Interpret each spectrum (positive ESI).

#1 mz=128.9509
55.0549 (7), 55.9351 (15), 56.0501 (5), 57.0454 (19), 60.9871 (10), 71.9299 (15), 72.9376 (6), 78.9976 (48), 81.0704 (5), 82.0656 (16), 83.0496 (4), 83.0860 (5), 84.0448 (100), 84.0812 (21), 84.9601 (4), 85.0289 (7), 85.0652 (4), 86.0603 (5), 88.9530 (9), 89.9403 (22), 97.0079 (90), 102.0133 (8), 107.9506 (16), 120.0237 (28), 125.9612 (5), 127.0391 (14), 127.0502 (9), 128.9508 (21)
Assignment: Formula: undetermined. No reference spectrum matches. Retention 0.8 min.

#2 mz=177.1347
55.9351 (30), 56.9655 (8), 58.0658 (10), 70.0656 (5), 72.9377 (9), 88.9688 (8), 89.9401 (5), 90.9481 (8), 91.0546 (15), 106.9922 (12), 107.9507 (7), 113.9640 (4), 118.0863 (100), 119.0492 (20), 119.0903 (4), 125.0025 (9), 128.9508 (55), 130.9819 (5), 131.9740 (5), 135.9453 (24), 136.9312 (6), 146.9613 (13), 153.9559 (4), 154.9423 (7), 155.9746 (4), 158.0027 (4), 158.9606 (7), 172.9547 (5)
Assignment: Tentative composition C6H17N4O2+. The call may need more than this one scan. Some main peaks are unassigned, so the spectrum may be mixed. Retention 0.8 min.

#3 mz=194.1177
56.9655 (22), 58.0658 (25, C3H8N+), 67.0548 (6, C5H7+), 80.9456 (7), 81.0338 (6, C5H5O+), 81.0704 (9, C6H9+), 89.0601 (12), 93.0703 (8, C7H9+), 105.0702 (6, C8H9+ (loss of C3H7NO2)), 107.0494 (19, C7H7O+ (loss of C4H9NO)), 113.9639 (6), 116.9661 (7), 135.0440 (99, C8H7O2+ (loss of C3H9N)), 136.0473 (8), 136.9213 (11), 136.9311 (18), 150.1024 (8), 154.9316 (22), 154.9417 (25), 170.9137 (11), 170.9732 (7), 172.9405 (31), 172.9539 (9), 172.9920 (9), 176.9326 (6), 188.9247 (8), 190.9518 (9), 194.1175 (100, C11H16NO2+ precursor)
Assignment: C11H16NO2+; most likely C11H15NO2 as [M+H]+. No structure assigned. Retention 0.8 min.

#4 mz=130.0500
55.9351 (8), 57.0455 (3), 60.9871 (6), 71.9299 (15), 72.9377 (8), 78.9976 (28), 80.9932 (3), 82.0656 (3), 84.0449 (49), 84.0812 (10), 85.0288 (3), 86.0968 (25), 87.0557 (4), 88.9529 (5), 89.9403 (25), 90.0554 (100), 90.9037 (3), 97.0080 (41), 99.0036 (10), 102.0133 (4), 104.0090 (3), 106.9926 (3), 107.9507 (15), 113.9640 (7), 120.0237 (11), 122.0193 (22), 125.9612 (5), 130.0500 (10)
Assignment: Ion formula C5H8NO3+; adduct and structure open. Some main peaks are unassigned, so the spectrum may be mixed. Retention 0.8 min.

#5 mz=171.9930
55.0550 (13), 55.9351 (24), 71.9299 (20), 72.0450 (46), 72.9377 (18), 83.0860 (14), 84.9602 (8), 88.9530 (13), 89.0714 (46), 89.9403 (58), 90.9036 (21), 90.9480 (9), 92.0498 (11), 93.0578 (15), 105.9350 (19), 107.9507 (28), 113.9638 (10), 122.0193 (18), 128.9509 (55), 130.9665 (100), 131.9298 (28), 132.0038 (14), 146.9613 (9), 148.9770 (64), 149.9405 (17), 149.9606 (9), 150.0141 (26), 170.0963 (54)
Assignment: Reads as inorganic or metal-containing ion. Retention 0.9 min.

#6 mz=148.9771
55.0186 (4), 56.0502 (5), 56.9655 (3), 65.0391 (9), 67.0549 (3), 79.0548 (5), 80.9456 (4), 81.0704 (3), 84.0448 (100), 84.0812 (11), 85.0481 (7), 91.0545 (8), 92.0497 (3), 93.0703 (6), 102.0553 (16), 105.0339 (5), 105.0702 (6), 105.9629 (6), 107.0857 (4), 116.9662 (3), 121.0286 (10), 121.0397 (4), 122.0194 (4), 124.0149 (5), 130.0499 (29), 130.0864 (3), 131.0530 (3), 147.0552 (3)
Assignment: Formula: undetermined. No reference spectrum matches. Retention 0.9 min.

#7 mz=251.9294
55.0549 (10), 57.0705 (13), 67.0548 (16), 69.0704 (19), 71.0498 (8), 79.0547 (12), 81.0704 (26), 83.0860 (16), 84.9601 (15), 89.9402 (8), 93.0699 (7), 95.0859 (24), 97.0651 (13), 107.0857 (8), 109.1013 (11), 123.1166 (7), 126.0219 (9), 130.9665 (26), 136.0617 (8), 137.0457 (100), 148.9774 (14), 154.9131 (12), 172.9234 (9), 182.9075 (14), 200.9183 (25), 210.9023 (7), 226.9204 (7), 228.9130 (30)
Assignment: Formula: undetermined. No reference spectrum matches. Retention 0.9 min.

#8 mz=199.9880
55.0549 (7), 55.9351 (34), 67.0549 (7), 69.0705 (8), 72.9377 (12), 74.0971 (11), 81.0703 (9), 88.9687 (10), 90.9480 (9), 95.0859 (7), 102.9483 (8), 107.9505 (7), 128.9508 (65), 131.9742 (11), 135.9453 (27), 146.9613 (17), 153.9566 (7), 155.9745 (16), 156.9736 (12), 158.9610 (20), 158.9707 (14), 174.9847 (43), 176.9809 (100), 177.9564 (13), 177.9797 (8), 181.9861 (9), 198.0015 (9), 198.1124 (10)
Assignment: Reads as inorganic or metal-containing ion. Retention 0.9 min.

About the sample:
Species: Mus musculus
MS platform: Q Exactive
Extract: methanol-water (1:1)
Method: C8 column, positive mode, Q Exactive
Latitude and longitude as deposited: 35.19 N, 97.44 W
Material: heart slices
Title: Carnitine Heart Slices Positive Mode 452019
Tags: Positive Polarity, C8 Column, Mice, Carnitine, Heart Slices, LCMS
